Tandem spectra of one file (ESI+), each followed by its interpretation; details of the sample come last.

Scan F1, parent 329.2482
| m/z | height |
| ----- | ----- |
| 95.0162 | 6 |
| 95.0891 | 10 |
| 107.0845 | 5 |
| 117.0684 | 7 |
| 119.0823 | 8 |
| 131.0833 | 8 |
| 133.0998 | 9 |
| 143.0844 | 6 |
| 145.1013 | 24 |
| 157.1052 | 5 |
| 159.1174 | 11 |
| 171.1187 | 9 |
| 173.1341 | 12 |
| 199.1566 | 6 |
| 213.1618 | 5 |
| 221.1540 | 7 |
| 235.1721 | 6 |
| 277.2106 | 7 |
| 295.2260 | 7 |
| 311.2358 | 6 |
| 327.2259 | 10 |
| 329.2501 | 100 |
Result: Ion formula C22H33O2+; adduct and structure open. Elutes at 5.3 min.

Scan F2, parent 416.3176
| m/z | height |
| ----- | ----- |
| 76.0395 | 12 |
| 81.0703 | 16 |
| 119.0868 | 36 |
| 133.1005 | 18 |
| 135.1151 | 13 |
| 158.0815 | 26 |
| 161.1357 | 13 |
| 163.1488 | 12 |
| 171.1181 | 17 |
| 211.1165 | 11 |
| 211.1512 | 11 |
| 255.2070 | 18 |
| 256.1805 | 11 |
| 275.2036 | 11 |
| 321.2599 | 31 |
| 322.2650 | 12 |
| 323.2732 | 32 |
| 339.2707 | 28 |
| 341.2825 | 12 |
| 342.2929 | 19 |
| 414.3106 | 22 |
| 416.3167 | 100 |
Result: Ion formula C26H42NO3+; adduct and structure open. A better scan would help confirm this. Elutes at 5.3 min.

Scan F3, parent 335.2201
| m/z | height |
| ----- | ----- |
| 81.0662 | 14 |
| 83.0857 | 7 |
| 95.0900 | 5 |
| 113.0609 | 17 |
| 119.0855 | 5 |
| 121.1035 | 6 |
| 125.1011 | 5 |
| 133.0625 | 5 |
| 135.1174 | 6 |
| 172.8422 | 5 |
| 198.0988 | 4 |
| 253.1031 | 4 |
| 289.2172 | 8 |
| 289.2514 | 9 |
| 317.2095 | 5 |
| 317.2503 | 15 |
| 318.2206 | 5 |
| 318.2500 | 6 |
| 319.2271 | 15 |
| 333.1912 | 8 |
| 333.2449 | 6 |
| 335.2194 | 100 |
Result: Precursor loses CH2O2 to 289.2172. Fragments with one fitting formula: 135.1174 C10H15+, 119.0855 C9H11+, 113.0609 C6H9O2+, 83.0857 C6H11+. No formula scored well. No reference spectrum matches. Elutes at 5.3 min.

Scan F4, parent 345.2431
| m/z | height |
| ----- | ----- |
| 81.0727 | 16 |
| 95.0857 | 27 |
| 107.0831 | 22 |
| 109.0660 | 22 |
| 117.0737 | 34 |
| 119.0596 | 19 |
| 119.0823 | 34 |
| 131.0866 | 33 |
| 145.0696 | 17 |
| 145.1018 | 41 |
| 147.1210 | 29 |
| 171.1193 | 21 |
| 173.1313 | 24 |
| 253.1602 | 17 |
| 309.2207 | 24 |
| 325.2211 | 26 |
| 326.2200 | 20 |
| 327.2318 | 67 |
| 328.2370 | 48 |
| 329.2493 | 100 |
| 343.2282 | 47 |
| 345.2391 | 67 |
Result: Fragments with one fitting formula: 145.1018 C11H13+, 131.0866 C10H11+, 109.0660 C7H9O+, 95.0857 C7H11+. No formula scored well. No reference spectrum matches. Elutes at 5.3 min.

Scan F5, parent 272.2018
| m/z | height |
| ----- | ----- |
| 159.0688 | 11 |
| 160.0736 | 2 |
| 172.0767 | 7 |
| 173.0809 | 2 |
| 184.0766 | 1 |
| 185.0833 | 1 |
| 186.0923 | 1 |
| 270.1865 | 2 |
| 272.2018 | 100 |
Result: Tentatively 2-Nonylquinolin-4(1h)-One, CCCCCCCCCc1cc(=O)c2ccccc2[nH]1 (C18H25NO, [M+H]+). Likely class: Quinolines and derivatives. Estimated probability 0.65. Elutes at 5.3 min.
Structure candidates for C18H25NO [M+H]+, most likely first: 2-Nonylquinolin-4(1h)-One, CCCCCCCCCc1cc(=O)c2ccccc2[nH]1 (65%); 3-methyl-2-octyl-1H-quinolin-4-one, CCCCCCCCc1[nH]c2ccccc2c(=O)c1C (4%); other (31%)
Peak formulas, by exact mass: m/z 272.2018 precursor; m/z 186.0923 C12H12NO+ (loss of C6H14); m/z 172.0767 C11H10NO+ (loss of C7H16); m/z 159.0688 C10H9NO+•

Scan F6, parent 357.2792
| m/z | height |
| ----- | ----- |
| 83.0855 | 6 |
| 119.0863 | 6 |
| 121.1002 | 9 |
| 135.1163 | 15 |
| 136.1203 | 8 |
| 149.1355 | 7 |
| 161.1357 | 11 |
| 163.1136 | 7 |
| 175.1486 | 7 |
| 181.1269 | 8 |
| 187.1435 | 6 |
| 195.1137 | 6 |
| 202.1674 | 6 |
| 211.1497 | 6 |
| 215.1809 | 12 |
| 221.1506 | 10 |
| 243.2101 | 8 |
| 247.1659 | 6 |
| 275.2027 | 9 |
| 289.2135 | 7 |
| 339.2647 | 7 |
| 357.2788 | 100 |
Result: Ion formula C24H37O2+; adduct and structure open. Elutes at 5.3 min.

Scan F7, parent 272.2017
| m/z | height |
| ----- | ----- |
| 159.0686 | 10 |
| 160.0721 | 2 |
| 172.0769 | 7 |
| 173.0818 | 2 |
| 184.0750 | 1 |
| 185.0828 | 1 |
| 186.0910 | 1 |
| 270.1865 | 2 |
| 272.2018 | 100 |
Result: Tentatively 2-Nonylquinolin-4(1h)-One, CCCCCCCCCc1cc(=O)c2ccccc2[nH]1 (C18H25NO, [M+H]+). Likely class: Quinolines and derivatives. Estimated probability 0.65. Elutes at 5.4 min.
Structure candidates for C18H25NO [M+H]+, most likely first: 2-Nonylquinolin-4(1h)-One, CCCCCCCCCc1cc(=O)c2ccccc2[nH]1 (65%); 3-methyl-2-octyl-1H-quinolin-4-one, CCCCCCCCc1[nH]c2ccccc2c(=O)c1C (4%); other (31%)
Peak formulas, by exact mass: m/z 272.2018 precursor; m/z 186.0910 C12H12NO+ (loss of C6H14); m/z 172.0769 C11H10NO+ (loss of C7H16); m/z 159.0686 C10H9NO+•

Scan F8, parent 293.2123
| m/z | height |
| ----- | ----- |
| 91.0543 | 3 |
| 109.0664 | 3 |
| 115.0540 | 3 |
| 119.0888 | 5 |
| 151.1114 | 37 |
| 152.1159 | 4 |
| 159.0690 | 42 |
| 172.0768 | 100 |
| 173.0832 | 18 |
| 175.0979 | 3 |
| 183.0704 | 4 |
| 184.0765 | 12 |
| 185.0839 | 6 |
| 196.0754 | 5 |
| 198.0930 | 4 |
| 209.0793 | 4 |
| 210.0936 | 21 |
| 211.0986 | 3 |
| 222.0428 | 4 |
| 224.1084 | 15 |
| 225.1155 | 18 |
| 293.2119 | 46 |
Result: Ion formula probably C18H29O3+. A better scan would help confirm this. Much of the strong signal is not assigned to this ion. Elutes at 5.4 min.

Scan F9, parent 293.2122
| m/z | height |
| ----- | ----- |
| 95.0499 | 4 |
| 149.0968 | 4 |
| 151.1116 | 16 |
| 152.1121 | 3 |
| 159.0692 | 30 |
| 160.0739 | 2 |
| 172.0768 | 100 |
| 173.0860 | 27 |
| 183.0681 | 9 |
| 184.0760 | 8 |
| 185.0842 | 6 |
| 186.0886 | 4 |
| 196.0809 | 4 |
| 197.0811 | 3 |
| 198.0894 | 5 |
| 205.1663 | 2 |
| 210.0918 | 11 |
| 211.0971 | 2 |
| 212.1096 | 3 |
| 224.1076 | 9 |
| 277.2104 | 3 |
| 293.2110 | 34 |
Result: Ion formula probably C18H29O3+. A better scan would help confirm this. Much of the strong signal is not assigned to this ion. Elutes at 5.4 min.

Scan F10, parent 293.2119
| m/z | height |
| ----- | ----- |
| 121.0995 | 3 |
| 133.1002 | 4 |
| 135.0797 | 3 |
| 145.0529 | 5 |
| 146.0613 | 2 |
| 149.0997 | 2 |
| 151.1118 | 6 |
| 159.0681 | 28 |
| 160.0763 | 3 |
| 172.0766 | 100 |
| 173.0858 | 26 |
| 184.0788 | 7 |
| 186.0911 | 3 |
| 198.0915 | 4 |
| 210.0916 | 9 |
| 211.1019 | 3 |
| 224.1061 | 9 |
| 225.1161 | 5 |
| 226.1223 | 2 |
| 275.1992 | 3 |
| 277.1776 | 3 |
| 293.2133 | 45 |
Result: Ion formula probably C18H29O3+. A better scan would help confirm this. Much of the strong signal is not assigned to this ion. Elutes at 5.4 min.

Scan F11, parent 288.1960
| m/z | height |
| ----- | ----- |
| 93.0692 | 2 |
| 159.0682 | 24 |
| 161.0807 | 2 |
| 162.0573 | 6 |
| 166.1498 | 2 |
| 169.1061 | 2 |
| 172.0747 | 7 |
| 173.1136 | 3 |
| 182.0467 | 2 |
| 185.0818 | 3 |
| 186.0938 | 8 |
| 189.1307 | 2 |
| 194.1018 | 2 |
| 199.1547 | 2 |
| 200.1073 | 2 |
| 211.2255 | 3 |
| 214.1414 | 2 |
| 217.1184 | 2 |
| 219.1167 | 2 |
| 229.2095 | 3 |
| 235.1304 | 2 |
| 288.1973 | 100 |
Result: Ion formula C18H26NO2+; adduct and structure open. A better scan would help confirm this. Elutes at 5.4 min.

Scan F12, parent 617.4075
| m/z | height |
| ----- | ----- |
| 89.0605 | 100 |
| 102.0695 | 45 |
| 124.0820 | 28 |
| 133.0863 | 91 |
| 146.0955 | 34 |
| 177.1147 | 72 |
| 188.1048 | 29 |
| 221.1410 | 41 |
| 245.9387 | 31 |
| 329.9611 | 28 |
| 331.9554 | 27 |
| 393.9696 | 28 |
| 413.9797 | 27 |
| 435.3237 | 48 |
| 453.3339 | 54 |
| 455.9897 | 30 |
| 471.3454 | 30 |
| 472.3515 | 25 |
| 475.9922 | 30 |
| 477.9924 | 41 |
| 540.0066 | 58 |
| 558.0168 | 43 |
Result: Likely formula C36H56O8 ([M+H]+, ion C36H57O8+). Much of the strong signal is not assigned to this ion. Elutes at 5.4 min.

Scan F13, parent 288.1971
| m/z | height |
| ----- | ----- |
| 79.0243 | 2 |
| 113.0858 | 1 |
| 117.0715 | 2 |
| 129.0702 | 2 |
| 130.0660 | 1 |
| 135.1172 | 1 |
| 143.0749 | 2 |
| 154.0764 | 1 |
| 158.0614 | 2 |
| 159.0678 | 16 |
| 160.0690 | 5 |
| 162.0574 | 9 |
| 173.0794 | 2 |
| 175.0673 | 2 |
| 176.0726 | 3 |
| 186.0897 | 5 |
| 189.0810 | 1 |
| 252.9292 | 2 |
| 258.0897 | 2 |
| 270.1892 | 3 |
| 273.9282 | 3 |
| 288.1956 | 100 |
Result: Ion formula C18H26NO2+; adduct and structure open. A better scan would help confirm this. Elutes at 5.4 min.

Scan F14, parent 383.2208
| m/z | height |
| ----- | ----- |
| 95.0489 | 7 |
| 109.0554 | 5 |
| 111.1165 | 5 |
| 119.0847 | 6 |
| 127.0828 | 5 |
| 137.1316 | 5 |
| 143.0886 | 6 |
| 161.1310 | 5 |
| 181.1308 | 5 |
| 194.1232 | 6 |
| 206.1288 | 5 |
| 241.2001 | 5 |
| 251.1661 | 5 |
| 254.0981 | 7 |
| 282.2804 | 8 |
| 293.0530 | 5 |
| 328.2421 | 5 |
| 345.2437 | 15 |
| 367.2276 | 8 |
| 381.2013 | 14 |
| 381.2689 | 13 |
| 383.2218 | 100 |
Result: Fragments with one fitting formula: 111.1165 C8H15+. No formula scored well. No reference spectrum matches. Elutes at 5.5 min.

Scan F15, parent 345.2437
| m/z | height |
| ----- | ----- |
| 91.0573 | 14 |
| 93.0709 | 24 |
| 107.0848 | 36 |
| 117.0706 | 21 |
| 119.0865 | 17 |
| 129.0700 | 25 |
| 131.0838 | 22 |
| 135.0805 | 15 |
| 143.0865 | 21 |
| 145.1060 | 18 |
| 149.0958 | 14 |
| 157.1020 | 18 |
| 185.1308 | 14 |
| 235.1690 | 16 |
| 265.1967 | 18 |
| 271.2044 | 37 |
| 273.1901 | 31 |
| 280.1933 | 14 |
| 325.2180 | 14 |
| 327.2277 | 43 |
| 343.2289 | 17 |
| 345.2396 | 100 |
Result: Fragments with one fitting formula: 157.1020 C12H13+, 143.0865 C11H11+, 129.0700 C10H9+, 119.0865 C9H11+, 117.0706 C9H9+, 93.0709 C7H9+. No formula scored well. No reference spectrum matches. Elutes at 5.5 min.

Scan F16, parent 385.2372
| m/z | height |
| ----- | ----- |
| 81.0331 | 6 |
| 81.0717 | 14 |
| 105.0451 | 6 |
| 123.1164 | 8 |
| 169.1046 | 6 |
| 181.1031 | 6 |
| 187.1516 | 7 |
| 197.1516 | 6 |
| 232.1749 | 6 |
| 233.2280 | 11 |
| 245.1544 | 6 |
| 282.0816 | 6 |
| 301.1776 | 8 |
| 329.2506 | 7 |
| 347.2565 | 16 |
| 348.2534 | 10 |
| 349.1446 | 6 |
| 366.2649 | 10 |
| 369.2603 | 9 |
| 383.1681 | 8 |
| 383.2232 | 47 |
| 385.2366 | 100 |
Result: Ion formula probably C24H33O4+. Elutes at 5.5 min.

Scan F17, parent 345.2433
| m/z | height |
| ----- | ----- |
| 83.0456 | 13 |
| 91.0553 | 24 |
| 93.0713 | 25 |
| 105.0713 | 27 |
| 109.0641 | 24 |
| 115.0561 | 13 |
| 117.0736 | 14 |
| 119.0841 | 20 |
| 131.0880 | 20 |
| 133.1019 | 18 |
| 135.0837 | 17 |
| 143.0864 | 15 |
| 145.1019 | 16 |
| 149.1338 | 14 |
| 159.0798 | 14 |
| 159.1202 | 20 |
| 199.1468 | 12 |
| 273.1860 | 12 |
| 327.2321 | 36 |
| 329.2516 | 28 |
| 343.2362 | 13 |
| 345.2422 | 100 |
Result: Ion formula C22H33O3+; adduct and structure open. Elutes at 5.5 min.

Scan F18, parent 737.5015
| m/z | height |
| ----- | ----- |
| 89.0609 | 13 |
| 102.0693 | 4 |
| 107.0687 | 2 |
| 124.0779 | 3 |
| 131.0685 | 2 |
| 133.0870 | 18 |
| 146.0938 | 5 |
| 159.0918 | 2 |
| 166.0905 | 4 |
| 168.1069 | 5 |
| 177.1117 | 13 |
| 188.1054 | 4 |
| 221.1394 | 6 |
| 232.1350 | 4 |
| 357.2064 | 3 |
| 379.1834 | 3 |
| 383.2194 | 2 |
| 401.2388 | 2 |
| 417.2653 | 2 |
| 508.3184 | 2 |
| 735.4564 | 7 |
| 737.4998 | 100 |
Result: Fragments with one fitting formula: 159.0918 C10H11N2+, 89.0609 C4H9O2+. Commonly read as 89.0609 (polyethylene glycol unit), though other structures fit. No formula scored well. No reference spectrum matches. Elutes at 5.5 min.

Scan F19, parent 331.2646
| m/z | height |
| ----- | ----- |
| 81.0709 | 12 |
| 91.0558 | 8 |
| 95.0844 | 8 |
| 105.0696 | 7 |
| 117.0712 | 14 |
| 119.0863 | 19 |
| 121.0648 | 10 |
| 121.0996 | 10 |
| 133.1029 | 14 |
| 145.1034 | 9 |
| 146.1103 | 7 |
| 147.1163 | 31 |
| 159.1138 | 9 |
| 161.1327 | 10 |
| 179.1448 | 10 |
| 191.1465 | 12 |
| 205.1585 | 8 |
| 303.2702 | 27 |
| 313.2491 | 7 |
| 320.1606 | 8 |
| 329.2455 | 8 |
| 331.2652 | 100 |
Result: Ion formula C22H35O2+; adduct and structure open. A better scan would help confirm this. Elutes at 5.5 min.

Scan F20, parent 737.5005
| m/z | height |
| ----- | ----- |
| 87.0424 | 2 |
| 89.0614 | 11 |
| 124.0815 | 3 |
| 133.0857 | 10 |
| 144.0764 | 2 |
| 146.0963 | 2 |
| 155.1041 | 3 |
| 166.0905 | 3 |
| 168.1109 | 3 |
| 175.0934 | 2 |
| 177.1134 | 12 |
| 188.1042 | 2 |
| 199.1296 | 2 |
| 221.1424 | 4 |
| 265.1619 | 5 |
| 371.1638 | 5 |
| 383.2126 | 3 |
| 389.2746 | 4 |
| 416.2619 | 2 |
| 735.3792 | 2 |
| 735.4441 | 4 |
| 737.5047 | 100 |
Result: Ion formula probably C36H74NaO13+. Another ion of the same compound would help confirm this. Elutes at 5.5 min.

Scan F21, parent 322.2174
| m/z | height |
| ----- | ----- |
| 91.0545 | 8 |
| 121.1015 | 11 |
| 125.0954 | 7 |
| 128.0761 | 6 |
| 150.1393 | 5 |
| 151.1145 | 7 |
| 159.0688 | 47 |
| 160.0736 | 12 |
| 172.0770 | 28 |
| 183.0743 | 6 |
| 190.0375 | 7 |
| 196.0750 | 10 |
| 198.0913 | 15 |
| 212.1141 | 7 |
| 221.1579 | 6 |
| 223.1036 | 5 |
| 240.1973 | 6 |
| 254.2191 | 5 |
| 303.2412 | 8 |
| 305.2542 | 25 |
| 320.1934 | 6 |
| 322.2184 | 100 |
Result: Fragments with one fitting formula: 121.1015 C9H13+, 91.0545 C7H7+. Commonly read as 91.0545 (benzyl or tropylium), though other structures fit. No formula scored well. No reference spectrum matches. Elutes at 5.5 min.

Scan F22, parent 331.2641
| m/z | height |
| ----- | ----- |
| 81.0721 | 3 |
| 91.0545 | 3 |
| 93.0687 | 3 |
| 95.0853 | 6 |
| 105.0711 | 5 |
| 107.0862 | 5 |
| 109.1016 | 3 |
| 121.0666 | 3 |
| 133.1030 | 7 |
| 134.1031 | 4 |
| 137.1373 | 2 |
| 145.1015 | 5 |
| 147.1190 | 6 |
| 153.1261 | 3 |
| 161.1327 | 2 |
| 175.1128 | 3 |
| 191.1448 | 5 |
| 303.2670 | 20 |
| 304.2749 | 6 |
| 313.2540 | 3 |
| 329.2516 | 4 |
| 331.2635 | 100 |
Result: Ion formula C22H35O2+; adduct and structure open. A better scan would help confirm this. Elutes at 5.5 min.

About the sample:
Source: Homo sapiens
Instrument: maXis
Study design: Untargeted LC-MS/MS metabolomics of fecal swab samples from a large citizen-science human gut cohort.
Preparation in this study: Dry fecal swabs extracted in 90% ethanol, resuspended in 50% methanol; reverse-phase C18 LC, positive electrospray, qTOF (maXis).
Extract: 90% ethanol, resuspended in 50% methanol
Material: feces
Clinical group: unhealthy (not otherwise specified)
Project: AmericanGut3K dataset
MassIVE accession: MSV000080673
